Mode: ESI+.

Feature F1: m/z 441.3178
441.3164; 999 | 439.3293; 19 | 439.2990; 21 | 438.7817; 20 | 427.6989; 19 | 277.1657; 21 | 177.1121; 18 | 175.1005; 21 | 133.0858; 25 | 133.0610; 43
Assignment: Formula: undetermined. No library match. Retention time: 594 s.

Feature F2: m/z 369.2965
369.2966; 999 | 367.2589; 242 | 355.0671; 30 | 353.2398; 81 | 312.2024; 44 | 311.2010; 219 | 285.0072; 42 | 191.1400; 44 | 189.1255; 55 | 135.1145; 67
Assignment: Best ion formula, uncertain: C20H42NaO4+. This ion alone may not settle the call. Retention time: 572 s.

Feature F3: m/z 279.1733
279.1740; 405 = precursor | 134.0663; 101 | 133.0631; 999 = C9H9O+
Assignment: Best ion formula, uncertain: C20H23O+. Retention time: 587 s.

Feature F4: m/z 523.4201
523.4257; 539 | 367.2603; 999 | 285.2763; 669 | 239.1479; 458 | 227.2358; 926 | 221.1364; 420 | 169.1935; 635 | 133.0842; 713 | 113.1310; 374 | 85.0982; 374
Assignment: Fragments with one fitting formula: 169.1935 C12H25+, 113.1310 C8H17+. Formula: undetermined. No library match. Retention time: 595 s.

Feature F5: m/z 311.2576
280.2393; 149 | 279.2305; 999 = C18H31O2+ (loss of CH4O) | 261.2152; 103 | 251.2337; 90 | 183.1374; 132 = C11H19O2+ | 161.1285; 98 | 153.1204; 112 | 135.1149; 145 = C10H15+ | 95.0816; 83 | 93.0688; 98 = C7H9+
Assignment: Ion C19H35O3+, likely [M+H]+ of C19H34O3; structure open. Retention time: 593 s.
Structure candidates for C19H34O3 [M+H]+, most likely first: 3-oxo-2-pentylcyclopentane-1-octanoic acid methyl ester, CCCCCC1C(=O)CCC1CCCCCCCC(=O)OC: 0.20; something else: 0.80

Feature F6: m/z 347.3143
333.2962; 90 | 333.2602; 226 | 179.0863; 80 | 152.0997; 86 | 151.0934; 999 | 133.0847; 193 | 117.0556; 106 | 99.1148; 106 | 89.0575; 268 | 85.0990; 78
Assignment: Ion C20H43O4+, likely [M+H]+ of C20H42O4; structure open. Some main peaks are unassigned, so the spectrum may be mixed. Retention time: 567 s.

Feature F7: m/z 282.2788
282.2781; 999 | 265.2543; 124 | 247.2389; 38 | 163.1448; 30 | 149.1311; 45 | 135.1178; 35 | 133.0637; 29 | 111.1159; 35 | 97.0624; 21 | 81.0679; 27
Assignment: Composition C18H36NO+; not identified further. Retention time: 593 s.

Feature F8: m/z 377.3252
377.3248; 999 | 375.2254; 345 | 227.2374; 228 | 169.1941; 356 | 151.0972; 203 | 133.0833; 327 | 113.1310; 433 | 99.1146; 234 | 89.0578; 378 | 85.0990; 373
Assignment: Best ion formula, uncertain: C21H45O5+. Retention time: 572 s.

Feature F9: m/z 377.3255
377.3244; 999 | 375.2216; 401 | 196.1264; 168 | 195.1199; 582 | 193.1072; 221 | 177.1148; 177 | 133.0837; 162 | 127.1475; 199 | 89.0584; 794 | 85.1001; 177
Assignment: Best ion formula, uncertain: C21H45O5+. Retention time: 575 s.

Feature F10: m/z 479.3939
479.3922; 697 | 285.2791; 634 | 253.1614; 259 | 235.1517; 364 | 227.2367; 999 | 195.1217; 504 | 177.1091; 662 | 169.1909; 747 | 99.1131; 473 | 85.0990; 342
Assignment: Best ion formula, uncertain: C26H55O7+. Retention time: 597 s.

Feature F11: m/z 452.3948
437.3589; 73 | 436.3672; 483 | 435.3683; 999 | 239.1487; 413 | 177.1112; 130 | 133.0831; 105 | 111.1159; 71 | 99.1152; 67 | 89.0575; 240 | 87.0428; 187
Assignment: Fragments with one fitting formula: 111.1159 C8H15+, 87.0428 C4H7O2+. Formula: undetermined. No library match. Retention time: 569 s.

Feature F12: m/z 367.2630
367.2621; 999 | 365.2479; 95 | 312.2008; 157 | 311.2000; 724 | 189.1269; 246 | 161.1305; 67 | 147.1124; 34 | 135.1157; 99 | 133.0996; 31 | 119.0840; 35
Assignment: Best ion formula, uncertain: C25H35O2+. A better scan would help confirm this. Retention time: 585 s.

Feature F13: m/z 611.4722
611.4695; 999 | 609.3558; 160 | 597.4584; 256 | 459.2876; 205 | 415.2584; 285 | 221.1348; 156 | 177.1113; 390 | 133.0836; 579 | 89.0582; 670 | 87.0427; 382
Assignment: Ion C32H67O10+, likely [M+H]+ of C32H66O10; structure open. Retention time: 570 s.

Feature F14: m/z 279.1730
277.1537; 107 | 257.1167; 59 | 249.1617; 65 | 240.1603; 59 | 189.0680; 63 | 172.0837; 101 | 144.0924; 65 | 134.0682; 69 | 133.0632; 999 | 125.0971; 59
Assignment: Formula candidates: C20H23O+ (score 0.25, explains 27%). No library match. Retention time: 592 s.

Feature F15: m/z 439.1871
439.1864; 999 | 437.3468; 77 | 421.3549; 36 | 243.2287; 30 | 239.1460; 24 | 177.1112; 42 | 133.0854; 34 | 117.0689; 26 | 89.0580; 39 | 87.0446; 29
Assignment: Fragments with one fitting formula: 133.0854 C6H13O3+, 117.0689 C9H9+. Formula: undetermined. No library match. Retention time: 577 s.

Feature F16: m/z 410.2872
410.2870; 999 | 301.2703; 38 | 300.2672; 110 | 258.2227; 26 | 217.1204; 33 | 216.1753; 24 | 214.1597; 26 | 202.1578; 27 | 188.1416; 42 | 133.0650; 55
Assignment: Formula: undetermined. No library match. Retention time: 588 s.

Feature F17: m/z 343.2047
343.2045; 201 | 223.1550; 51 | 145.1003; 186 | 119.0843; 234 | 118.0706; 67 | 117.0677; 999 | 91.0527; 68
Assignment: Fragments with one fitting formula: 145.1003 C11H13+, 119.0843 C9H11+. Formula: undetermined. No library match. Retention time: 591 s.

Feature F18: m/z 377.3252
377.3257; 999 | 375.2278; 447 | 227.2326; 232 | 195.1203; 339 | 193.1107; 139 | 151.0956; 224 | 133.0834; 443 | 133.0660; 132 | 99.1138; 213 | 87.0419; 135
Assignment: Best ion formula, uncertain: C21H45O5+. Some main peaks are unassigned, so the spectrum may be mixed. Retention time: 573 s.

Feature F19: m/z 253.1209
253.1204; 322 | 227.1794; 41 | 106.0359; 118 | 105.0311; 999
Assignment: Formula candidates: C12H18ClN4+ (score 0.10, explains 42%). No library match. Retention time: 578 s.

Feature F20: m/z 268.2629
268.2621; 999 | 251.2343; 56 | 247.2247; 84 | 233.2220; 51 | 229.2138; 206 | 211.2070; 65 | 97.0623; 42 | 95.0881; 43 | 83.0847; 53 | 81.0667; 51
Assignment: Best ion formula, uncertain: C17H34NO+. Retention time: 570 s.

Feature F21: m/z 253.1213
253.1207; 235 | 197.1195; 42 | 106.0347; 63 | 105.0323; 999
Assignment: Formula candidates: C17H17O2+ (score 0.62, explains 36%). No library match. Retention time: 576 s.

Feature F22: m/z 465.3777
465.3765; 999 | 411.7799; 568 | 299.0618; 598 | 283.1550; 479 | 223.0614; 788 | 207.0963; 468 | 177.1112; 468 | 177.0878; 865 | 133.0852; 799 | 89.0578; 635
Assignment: Fragments with one fitting formula: 133.0852 C6H13O3+. Formula: undetermined. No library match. Retention time: 573 s.

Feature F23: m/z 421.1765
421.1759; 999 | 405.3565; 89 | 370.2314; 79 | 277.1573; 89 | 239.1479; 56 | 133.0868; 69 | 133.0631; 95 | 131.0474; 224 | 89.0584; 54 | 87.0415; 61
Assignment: Fragments with one fitting formula: 89.0584 C4H9O2+. Formula: undetermined. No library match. Retention time: 577 s.

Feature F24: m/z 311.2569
311.2567; 108 = precursor | 279.2311; 999 = C18H31O2+ (loss of CH4O) | 261.2145; 183 | 160.1124; 103 | 121.1061; 111 | 109.0984; 137 | 107.0844; 146 = C8H11+ | 97.0988; 123 | 83.0820; 148 | 80.9505; 100
Assignment: Best ion formula, uncertain: C19H35O3+. Retention time: 595 s.

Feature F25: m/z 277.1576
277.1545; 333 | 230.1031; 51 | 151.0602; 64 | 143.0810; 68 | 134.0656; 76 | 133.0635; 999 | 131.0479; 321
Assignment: Formula candidates: C20H21O+ (score 0.75, explains 38%); C12H25N2O3S+ (score 0.25, explains 46%). Assuming C20H21O+: assigned ions: 133.0635 C9H9O+, 131.0479 C9H7O+. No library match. Retention time: 585 s.

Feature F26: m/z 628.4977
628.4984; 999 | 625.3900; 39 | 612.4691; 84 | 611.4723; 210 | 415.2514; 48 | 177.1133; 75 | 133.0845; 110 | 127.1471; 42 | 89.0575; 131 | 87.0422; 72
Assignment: Best ion formula, uncertain: C32H70NO10+. Retention time: 568 s.

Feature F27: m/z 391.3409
391.3406; 999 = precursor | 375.3062; 310 | 285.2786; 341 | 227.2354; 743 = C15H31O+ | 170.2013; 184 | 169.1946; 612 = C12H25+ | 127.1470; 205 = C9H19+ | 99.1154; 421 = C7H15+ | 89.0575; 330 | 85.0995; 561
Assignment: Ion C22H47O5+, likely [M+H]+ of C22H46O5; structure open. Retention time: 598 s.
Structure candidates for C22H46O5 [M+H]+, most likely first: CCCCCCCCCCCCOCC(C)OCC(C)OCCOCCO: 0.54; something else: 0.46

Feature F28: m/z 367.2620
367.2618; 944 = precursor | 365.2464; 143 | 312.2007; 155 | 311.1994; 999 = C21H27O2+ (loss of C4H8) | 189.1268; 308 = C13H17O+ | 161.1310; 115 = C12H17+ | 135.1154; 108 = C10H15+ | 133.0989; 72 | 119.0836; 61
Assignment: Best ion formula, uncertain: C25H35O2+. A better scan would help confirm this. Retention time: 583 s.

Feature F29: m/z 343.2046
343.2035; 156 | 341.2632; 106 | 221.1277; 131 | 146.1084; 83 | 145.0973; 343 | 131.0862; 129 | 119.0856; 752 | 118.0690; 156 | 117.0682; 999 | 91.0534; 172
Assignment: Fragments with one fitting formula: 91.0534 C7H7+. Formula: undetermined. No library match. Retention time: 592 s.

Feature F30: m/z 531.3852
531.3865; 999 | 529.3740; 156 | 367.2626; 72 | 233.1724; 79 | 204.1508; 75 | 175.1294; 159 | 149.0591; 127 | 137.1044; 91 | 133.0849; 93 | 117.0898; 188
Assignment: Fragments with one fitting formula: 133.0849 C6H13O3+. Formula: undetermined. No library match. Retention time: 575 s.

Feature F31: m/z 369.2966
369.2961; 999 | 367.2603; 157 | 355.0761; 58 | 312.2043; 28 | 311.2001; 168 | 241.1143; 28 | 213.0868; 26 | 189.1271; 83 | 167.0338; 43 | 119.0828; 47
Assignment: Best ion formula, uncertain: C20H42NaO4+. This ion alone may not settle the call. Retention time: 571 s.

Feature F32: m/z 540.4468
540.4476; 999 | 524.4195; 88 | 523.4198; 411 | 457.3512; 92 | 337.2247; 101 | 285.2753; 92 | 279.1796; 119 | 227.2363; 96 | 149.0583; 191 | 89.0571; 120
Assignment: Formula: undetermined. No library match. Retention time: 596 s.

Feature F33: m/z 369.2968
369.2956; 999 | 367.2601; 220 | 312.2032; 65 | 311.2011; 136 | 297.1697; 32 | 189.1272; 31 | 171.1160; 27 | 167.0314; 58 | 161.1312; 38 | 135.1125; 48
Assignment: Best ion formula, uncertain: C20H42NaO4+. This ion alone may not settle the call. Retention time: 569 s.

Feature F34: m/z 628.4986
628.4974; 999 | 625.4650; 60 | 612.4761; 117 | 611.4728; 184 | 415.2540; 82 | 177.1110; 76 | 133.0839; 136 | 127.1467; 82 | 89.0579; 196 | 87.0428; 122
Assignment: Ion C32H70NO10+, likely [M+NH4]+ of C32H66O10; structure open. Retention time: 570 s.

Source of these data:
Study organism: Sediment community
Acquired on: maXis
Material: sediment extract
Method: maXis
Extract: ethyl acetate
Data set: Standards and Controls Relating to Belizean Sediment Metabolome Analysis
Tags: Sediment metabolome
